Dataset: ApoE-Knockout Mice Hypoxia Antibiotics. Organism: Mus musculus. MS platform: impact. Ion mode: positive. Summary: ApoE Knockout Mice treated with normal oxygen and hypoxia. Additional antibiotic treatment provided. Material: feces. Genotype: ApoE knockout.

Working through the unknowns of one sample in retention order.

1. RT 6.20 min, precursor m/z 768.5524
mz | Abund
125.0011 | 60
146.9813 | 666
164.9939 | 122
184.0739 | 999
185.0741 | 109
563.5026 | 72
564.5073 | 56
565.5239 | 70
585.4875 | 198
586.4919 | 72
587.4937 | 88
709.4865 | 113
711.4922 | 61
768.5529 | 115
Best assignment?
Tentative composition C43H79NO8P+.
Assigned peaks: 768.5529 C43H79NO8P+ precursor; 585.4875 C38H65O4+; 563.5026 C36H67O4+; 184.0739 C5H15NO4P+; 164.9939 C4H6O5P+

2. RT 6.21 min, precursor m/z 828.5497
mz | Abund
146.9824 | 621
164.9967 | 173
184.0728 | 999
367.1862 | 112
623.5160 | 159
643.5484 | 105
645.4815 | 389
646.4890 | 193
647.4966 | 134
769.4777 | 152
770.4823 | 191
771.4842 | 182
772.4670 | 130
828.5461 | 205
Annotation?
Tentative composition C46H80NNaO8P+. Class: Glycerophospholipids.
Assigned peaks: 828.5461 C46H80NNaO8P+ precursor; 771.4842 C42H71NNaO8P+•; 770.4823 C43H72NaO8P+•; 769.4777 C43H71NaO8P+; 367.1862 C14H33NaO7P+; 146.9824 C2H5NaO4P+

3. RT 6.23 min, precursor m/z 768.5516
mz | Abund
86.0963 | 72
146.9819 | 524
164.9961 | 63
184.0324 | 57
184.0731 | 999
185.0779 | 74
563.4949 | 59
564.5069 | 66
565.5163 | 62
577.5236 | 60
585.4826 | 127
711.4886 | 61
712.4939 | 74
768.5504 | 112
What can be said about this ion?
Tentative composition C43H79NO8P+. Class: Glycerophospholipids.
Assigned peaks: 768.5504 C43H79NO8P+ precursor; 712.4939 C39H71NO8P+; 565.5163 C36H69O4+; 184.0731 C5H15NO4P+; 86.0963 C5H12N+

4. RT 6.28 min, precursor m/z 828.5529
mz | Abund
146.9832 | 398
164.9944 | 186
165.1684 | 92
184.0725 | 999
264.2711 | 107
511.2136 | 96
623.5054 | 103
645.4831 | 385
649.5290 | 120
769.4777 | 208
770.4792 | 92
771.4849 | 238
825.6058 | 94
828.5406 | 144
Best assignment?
Probably PC 40:9, C48H78NO8P, as [M+H]+.
Assigned peaks: 771.4849 C44H70NO8P+•; 769.4777 C45H70O8P+; 645.4831 C36H70O7P+; 623.5054 C41H67O4+; 184.0725 C5H15NO4P+; 164.9944 C4H6O5P+; 146.9832 C4H4O4P+

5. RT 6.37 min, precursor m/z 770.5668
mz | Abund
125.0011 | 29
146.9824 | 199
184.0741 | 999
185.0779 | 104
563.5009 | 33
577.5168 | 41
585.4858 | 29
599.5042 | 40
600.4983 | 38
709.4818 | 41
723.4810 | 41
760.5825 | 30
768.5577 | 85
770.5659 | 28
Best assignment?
Likely formula C43H80NO8P ([M+H]+, ion C43H81NO8P+). Class: Glycerophospholipids.
Assigned peaks: 770.5659 C43H81NO8P+ precursor; 599.5042 C39H67O4+; 577.5168 C37H69O4+; 184.0741 C5H15NO4P+

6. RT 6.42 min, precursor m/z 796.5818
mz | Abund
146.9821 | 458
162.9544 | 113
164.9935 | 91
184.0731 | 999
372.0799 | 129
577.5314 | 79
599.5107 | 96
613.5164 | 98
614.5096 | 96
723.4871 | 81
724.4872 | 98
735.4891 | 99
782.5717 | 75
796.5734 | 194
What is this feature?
Tentative composition C45H83NO8P+.
Assigned peaks: 782.5717 C44H81NO8P+; 613.5164 C40H69O4+; 577.5314 C34H74O4P+; 184.0731 C5H15NO4P+

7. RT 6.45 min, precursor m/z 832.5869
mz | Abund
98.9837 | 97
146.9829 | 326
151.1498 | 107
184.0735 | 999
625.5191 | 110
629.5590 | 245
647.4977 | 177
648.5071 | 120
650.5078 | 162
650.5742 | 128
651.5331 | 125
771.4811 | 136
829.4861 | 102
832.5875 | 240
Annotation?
Probably PC 40:7, C48H82NO8P, as [M+H]+. This scan alone may not settle the call.
Assigned peaks: 832.5875 C48H83NO8P+ precursor; 650.5742 C40H76NO5+; 184.0735 C5H15NO4P+; 98.9837 H4O4P+

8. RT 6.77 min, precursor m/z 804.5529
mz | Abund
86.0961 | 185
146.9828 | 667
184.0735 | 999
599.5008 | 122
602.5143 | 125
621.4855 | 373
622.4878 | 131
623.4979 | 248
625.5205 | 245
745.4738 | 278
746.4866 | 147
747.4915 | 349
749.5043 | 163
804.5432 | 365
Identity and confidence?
Likely formula C46H78NO8P ([M+H]+, ion C46H79NO8P+). Class: Glycerophospholipids. This scan alone may not settle the call.
Assigned peaks: 746.4866 C43H71O8P+•; 625.5205 C41H69O4+; 602.5143 C38H68NO4+; 599.5008 C39H67O4+; 184.0735 C5H15NO4P+; 86.0961 C5H12N+
